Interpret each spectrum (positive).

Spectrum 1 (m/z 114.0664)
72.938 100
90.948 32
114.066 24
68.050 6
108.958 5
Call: Tentative composition C4H8N3O+. A better scan would help confirm this. Much of the strong signal is not assigned to this ion. It comes off at 17.2 min.

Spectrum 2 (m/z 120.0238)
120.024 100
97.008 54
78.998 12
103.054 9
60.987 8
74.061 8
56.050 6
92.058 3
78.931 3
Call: Formula: undetermined. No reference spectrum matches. It comes off at 17.2 min.

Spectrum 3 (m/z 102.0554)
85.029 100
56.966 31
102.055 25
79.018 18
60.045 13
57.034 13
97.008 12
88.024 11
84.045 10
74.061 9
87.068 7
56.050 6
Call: Likely formula C4H7NO2 ([M+H]+, ion C4H8NO2+). It comes off at 17.2 min.
Structure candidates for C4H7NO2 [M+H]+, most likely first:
  Acetoacetamide, CC(=O)CC(N)=O 17%
  none of these 83%
Annotated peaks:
  56.050 C3H6N+ (loss of CH2O2)
  57.034 C3H5O+ (loss of CH3NO)
  60.045 C2H6NO+ (loss of C2H2O)
  74.061 C3H8NO+ (loss of CO)
  84.045 C4H6NO+ (loss of H2O)
  85.029 C4H5O2+ (loss of NH3)
  102.055 C4H8NO2+ (precursor)

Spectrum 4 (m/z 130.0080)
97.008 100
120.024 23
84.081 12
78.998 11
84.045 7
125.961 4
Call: Probably not a sample metabolite as such: aluminium adduct ion, AlC3H5NO3+. It comes off at 17.2 min.

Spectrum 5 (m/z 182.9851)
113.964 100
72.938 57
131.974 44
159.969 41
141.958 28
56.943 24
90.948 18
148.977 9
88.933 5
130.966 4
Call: Likely inorganic or metal-containing ion. It comes off at 17.2 min.

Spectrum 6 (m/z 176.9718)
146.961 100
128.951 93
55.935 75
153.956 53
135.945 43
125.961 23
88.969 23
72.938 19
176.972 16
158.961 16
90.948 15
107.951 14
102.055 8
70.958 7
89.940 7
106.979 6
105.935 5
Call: Likely inorganic or metal-containing ion. It comes off at 17.2 min.

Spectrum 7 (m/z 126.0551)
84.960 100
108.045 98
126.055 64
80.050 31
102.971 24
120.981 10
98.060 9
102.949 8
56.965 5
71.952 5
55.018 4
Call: Likely formula C6H7NO2 ([M+H]+, ion C6H8NO2+). It comes off at 17.2 min.

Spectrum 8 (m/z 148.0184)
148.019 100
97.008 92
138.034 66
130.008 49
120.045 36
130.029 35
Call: Likely metal adduct ion. It comes off at 17.2 min.

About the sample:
Sample origin: Homo sapiens
Study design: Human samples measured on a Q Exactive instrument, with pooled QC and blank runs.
Method: Q Exactive
Title: data grenoble-08-06-2020-blabla
Repository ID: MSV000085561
